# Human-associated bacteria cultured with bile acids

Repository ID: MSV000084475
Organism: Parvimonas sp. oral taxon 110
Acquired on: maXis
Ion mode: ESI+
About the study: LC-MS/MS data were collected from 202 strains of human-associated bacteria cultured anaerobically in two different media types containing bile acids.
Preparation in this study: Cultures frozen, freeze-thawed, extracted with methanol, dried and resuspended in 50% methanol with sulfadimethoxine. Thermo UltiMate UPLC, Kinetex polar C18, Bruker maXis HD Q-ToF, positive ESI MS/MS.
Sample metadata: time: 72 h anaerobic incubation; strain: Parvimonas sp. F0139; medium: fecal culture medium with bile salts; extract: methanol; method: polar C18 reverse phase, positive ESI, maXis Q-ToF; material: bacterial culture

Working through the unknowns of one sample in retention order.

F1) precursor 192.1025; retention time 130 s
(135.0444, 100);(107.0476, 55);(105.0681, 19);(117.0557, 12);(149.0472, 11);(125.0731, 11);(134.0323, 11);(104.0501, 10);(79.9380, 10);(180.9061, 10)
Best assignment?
Ion formula probably C11H14NO2+. Confidence 0.83.
Peaks:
149.0472 = C8H7NO2+•
135.0444 = C8H7O2+ loss of C3H7N
104.0501 = C7H6N+ loss of C4H8O2

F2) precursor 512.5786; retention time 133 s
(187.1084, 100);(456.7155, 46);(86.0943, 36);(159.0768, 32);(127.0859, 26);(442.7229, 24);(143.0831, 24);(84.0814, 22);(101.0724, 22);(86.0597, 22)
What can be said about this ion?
Low-mass fragments fit 86.0597 C4H8NO+, 84.0814 C5H10N+. Possible markers: 84.0814 (lysine or pipecolate immonium). No confident formula. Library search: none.

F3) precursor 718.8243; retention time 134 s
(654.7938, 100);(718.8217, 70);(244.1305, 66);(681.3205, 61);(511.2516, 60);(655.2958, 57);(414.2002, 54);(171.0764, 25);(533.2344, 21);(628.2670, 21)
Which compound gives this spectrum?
No confident formula. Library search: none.

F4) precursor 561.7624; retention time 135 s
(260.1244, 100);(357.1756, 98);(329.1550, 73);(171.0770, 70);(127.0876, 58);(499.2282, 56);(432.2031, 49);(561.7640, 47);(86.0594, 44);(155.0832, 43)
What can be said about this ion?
Low-mass fragments fit 86.0594 C4H8NO+. No confident formula. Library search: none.

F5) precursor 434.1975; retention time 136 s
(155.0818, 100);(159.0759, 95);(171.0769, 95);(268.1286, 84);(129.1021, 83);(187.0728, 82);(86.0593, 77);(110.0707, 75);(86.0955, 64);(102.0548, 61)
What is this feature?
Low-mass fragments fit 159.0759 C6H11N2O3+, 110.0707 C5H8N3+, 102.0548 C4H8NO2+, 86.0955 C5H12N+, 86.0593 C4H8NO+. Possible markers: 110.0707 (histidine immonium), 86.0955 (leucine or isoleucine immonium). No confident formula. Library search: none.

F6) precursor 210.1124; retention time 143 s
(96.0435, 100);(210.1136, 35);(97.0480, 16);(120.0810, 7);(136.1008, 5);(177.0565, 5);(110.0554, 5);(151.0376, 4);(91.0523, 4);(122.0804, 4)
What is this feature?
Likely formula C11H15NO3 ([M+H]+, ion C11H16NO3+). Confidence 0.82.
Peaks:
210.1136 = C11H16NO3+ precursor
122.0804 = C4H12NO3+ loss of C7H4
120.0810 = C8H10N+ loss of C3H6O3
96.0435 = C5H6NO+

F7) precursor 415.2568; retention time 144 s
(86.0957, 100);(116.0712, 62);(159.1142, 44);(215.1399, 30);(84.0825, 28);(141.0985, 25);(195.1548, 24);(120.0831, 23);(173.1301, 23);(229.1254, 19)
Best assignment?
Ion formula probably C19H35N4O6+. A better scan would help confirm this.

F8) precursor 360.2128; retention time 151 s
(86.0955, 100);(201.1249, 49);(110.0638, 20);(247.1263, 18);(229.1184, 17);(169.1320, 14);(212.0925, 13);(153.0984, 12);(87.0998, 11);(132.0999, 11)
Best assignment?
Ion formula probably C16H30N3O6+.

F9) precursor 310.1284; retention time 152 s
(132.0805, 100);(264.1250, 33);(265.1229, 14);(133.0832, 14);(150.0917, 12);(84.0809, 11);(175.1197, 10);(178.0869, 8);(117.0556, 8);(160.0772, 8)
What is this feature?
Ion formula probably C15H20NO6+. Confidence 0.80.
Peaks:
178.0869 = C10H12NO2+
150.0917 = C9H12NO+
132.0805 = C9H10N+
84.0809 = C5H10N+

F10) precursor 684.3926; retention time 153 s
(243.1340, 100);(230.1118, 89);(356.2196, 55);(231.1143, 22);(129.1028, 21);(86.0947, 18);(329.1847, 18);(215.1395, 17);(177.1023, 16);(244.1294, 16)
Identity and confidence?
Likely formula C31H53N7O10 ([M+H]+, ion C31H54N7O10+). Class: Carboxylic acids and derivatives. A better scan would help confirm this. Confidence 0.86.
Peaks:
329.1847 = C19H25N2O3+
215.1395 = C10H19N2O3+
177.1023 = C10H13N2O+
129.1028 = C6H13N2O+

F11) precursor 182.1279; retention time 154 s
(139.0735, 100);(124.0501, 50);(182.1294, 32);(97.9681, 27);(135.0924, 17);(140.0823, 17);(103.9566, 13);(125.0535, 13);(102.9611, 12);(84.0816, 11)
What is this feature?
Ion formula probably C9H16N3O+. The call may need more than this one scan. Confidence 0.67.
Peaks:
182.1294 = C9H16N3O+ precursor
140.0823 = C6H10N3O+ loss of C3H6
139.0735 = C6H9N3O+•
124.0501 = C5H6N3O+ loss of C4H10
84.0816 = C5H10N+ loss of C4H6N2O

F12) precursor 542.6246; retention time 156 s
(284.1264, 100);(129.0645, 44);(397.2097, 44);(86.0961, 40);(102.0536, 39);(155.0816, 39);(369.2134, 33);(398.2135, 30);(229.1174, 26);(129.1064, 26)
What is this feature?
Low-mass fragments fit 86.0961 C5H12N+. Possible markers: 86.0961 (leucine or isoleucine immonium). No confident formula. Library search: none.

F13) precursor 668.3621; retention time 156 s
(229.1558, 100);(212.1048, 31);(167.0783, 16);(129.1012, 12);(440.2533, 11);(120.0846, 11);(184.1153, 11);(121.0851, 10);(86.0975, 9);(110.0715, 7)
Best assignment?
Likely formula C30H49N7O10 ([M+H]+, ion C30H50N7O10+). Class: Peptidomimetics. A better scan would help confirm this. Confidence 0.87.
Peaks:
440.2533 = C25H34N3O4+
229.1558 = C14H19N3+•
129.1012 = C6H13N2O+
121.0851 = C5H13O3+
110.0715 = C5H8N3+

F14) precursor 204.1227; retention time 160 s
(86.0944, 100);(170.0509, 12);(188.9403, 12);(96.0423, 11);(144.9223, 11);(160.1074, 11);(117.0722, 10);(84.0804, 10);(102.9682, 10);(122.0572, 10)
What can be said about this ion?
Ion formula probably C9H18NO4+. Much of the strong signal is not assigned to this ion.

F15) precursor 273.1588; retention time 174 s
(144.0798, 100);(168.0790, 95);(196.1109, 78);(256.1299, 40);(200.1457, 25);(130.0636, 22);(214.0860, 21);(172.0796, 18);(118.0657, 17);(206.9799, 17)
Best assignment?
Ion formula probably C16H21N2O2+. Much of the strong signal is not assigned to this ion.

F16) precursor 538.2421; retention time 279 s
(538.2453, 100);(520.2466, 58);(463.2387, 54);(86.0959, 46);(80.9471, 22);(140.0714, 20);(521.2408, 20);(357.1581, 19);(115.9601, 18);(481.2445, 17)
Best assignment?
Low-mass fragments fit 86.0959 C5H12N+. No confident formula. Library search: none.

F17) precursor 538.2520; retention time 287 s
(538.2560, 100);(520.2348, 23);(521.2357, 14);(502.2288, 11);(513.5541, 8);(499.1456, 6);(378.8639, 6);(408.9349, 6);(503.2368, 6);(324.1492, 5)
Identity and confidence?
Mass differences fit 2 H2O to 502.2288. No confident formula. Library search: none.

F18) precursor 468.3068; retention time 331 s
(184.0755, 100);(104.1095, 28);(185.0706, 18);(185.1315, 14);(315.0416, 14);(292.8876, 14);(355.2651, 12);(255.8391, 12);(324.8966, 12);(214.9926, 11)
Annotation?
Ion formula probably C22H47NO7P+. Much of the strong signal is not assigned to this ion.

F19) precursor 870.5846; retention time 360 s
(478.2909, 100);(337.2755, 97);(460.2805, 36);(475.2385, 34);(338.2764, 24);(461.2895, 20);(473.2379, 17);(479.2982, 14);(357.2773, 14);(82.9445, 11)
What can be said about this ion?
No confident formula. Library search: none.

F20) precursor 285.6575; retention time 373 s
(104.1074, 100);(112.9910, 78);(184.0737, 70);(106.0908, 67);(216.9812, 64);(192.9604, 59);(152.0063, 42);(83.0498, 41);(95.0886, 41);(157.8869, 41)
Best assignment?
Low-mass fragments fit 83.0498 C5H7O+. No confident formula. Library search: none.

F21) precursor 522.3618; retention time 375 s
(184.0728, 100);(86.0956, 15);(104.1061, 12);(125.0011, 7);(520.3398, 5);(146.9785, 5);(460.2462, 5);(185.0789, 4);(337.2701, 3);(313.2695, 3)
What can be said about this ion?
Low-mass fragments fit 104.1061 C5H14NO+, 86.0956 C5H12N+. No confident formula. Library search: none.

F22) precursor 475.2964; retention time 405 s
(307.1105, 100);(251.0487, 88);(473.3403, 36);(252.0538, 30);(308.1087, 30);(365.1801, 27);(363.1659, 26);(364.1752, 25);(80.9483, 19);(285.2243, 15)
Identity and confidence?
Ion formula probably C28H44O4P+. A better scan would help confirm this. Much of the strong signal is not assigned to this ion.

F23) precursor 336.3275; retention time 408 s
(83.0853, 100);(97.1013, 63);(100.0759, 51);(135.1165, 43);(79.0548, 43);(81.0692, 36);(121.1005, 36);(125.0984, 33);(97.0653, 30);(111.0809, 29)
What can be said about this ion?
A weak lead: FA 22:2 amide, C22H41NO, [M+H]+. A better scan would help confirm this. Confidence 0.53.
Peaks:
135.1165 = C10H15+
121.1005 = C9H13+
111.0809 = C7H11O+
100.0759 = C5H10NO+
97.1013 = C7H13+
97.0653 = C6H9O+
83.0853 = C6H11+
81.0692 = C6H9+
79.0548 = C6H7+

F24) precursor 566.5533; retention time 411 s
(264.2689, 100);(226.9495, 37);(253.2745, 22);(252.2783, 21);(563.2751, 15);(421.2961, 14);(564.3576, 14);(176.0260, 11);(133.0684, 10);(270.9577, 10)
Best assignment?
Composition C36H72NO3+; not identified further. A better scan would help confirm this.

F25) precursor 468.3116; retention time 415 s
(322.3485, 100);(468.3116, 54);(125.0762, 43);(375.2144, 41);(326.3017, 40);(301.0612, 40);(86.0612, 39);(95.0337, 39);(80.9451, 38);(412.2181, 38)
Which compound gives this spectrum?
Ion formula probably C29H42NO4+. A better scan would help confirm this. Much of the strong signal is not assigned to this ion.

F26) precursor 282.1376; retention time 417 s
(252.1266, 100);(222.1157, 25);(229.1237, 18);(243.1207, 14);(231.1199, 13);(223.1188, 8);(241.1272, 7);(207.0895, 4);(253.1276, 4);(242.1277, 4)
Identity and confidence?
Mass differences fit CH2O to 252.1266, C2H4O2 to 222.1157. Tentative formulas, best first: C11H24NO5S+ (score 0.08, explains 37%). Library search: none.
